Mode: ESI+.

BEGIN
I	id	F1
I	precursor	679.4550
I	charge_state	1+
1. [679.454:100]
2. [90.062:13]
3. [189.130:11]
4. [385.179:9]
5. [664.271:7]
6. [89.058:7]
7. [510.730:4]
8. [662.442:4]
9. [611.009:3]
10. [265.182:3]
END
Tentative composition C33H68NaO12+. This ion alone may not settle the call. Eluted at 2.4 min.

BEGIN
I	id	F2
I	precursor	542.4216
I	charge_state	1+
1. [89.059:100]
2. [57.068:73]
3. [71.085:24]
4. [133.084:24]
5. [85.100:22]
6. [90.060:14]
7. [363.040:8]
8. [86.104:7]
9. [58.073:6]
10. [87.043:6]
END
[M+NH4]+ of C27H56O9; a weak lead is CCCCCCCCCCCOCCOCCOCCOCCOCCOCCOCCOCCO or something close to it. Likely class: Organooxygen compounds. Eluted at 2.5 min.
Peaks: 57.068 C4H9+; 71.085 C5H11+; 85.100 C6H13+; 87.043 C4H7O2+; 89.059 C4H9O2+; 133.084 C6H13O3+
Structure candidates for C27H56O9 [M+NH4]+, most likely first: CCCCCCCCCCCOCCOCCOCCOCCOCCOCCOCCOCCO (0.57); other (0.43)

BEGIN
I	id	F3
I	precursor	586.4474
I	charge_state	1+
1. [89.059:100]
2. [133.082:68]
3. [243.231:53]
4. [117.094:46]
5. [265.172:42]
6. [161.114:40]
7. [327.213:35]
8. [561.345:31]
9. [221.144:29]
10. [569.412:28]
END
Ion C29H64NO10+, likely [M+NH4]+ of C29H60O10; structure open. Some main peaks are unassigned, so the spectrum may be mixed. Eluted at 2.5 min.

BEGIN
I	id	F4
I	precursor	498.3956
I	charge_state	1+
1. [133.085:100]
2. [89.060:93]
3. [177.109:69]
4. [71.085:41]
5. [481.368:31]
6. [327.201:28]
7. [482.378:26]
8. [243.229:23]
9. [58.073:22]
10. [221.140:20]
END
Tentative composition C25H56NO8+. Eluted at 2.5 min.
Peaks: 71.085 C5H11+; 89.060 C4H9O2+; 133.085 C6H13O3+; 243.229 C15H31O2+; 327.201 C14H31O8+; 481.368 C25H53O8+

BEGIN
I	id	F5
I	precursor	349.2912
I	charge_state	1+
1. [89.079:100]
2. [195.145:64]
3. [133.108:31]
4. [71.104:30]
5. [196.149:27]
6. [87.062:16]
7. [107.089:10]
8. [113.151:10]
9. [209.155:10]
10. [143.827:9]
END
Composition C19H41O5+; not identified further. This scan alone may not settle the call. Eluted at 2.5 min.

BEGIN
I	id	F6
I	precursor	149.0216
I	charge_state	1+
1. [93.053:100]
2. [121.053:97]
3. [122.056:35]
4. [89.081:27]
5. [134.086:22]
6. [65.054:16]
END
Tentative composition C8H5O3+. This scan alone may not settle the call. Eluted at 2.6 min.

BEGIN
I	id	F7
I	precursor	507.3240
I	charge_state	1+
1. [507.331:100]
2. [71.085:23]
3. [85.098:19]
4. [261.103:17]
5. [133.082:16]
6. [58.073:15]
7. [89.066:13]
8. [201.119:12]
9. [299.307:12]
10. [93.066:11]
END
Tentative composition C27H48NaO7+. This ion alone may not settle the call. Eluted at 2.6 min.

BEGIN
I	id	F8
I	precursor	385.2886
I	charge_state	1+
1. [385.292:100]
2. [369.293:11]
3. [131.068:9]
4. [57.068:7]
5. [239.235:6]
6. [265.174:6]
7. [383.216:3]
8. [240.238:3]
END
Tentative composition C20H42NaO5+. This ion alone may not settle the call. Eluted at 2.7 min.

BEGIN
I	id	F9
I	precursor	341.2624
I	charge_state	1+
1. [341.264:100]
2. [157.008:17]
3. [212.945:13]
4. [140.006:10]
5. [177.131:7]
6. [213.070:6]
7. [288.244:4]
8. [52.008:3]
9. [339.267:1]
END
Composition C18H38NaO4+; not identified further. This ion alone may not settle the call. Eluted at 2.7 min.

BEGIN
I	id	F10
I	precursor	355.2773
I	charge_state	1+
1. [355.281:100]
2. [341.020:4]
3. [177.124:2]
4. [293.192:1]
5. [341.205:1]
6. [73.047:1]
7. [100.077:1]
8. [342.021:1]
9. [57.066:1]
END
Reads as siloxane background ion. This scan alone may not settle the call. Eluted at 2.7 min.

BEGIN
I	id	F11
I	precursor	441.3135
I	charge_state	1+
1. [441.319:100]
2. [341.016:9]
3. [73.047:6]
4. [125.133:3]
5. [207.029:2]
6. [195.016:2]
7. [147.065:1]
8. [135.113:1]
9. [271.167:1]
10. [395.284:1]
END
Reads as siloxane background ion. This scan alone may not settle the call. Eluted at 2.7 min.

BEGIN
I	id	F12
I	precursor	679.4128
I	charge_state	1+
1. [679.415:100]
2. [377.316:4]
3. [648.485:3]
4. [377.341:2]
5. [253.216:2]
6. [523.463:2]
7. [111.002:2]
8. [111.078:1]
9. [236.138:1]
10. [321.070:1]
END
Likely CC(C)(C)c1cc(CCC(=O)OCC(CO)(CO)COC(=O)CCc2cc(C(C)(C)C)c(O)c(C(C)(C)C)c2)cc(C(C)(C)C)c1O (C39H60O8, [M+Na]+). Likely class: Benzene and substituted derivatives. This ion alone may not settle the call. Eluted at 2.8 min.
Peaks: 111.078 C5H12NaO+; 253.216 C16H29O2+; 679.415 precursor

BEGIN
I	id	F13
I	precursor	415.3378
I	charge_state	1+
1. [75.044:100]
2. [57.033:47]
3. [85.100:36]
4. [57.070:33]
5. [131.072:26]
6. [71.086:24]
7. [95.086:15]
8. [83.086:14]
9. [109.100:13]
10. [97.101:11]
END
Ion C24H47O5+, likely [M+H]+ of C24H46O5; structure open. Likely class: Glycerolipids. Eluted at 2.8 min.
Peaks: 57.033 C3H5O+; 57.070 C4H9+; 71.086 C5H11+; 75.044 C3H7O2+; 83.086 C6H11+; 85.100 C6H13+; 95.086 C7H11+; 97.101 C7H13+; 109.100 C8H13+
Structure candidates for C24H48O6 [M+H-H2O]+, most likely first: 3-(2,3-Dihydroxypropoxy)-2-hydroxypropyl stearate, CCCCCCCCCCCCCCCCCC(=O)OCC(O)COCC(O)CO (0.11); [2-(2,3-dihydroxypropoxy)-3-hydroxypropyl] octadecanoate, CCCCCCCCCCCCCCCCCC(=O)OCC(CO)OCC(O)CO (0.03); other (0.86)

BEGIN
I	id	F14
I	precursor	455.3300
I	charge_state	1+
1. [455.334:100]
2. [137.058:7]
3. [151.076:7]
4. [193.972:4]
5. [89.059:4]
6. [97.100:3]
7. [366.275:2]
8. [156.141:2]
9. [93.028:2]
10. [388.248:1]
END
Tentative composition C24H48NaO6+. This scan alone may not settle the call. Eluted at 2.9 min.
Peaks: 97.100 C7H13+; 151.076 C9H11O2+; 455.334 precursor

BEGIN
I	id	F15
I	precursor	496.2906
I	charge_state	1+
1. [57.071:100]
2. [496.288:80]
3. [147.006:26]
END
Ion C28H44NNaO3P+, likely [M+Na]+ of C28H44NO3P; structure open. This ion alone may not settle the call. Eluted at 3.0 min.
Peaks: 57.071 C4H9+; 496.288 precursor

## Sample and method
Species: Antarctic bacteria
Mass spectrometer: Agilent QTOF
Preparation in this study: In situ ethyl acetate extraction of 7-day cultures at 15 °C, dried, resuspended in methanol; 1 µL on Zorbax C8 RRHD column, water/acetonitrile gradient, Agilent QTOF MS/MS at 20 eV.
This injection: medium: R2YE; treatment: untreated control
Project: Genomic and metabolomic analysis of Antarctic bacteria revealed culture and elicitation conditions for the production of antimicrobial compounds
MassIVE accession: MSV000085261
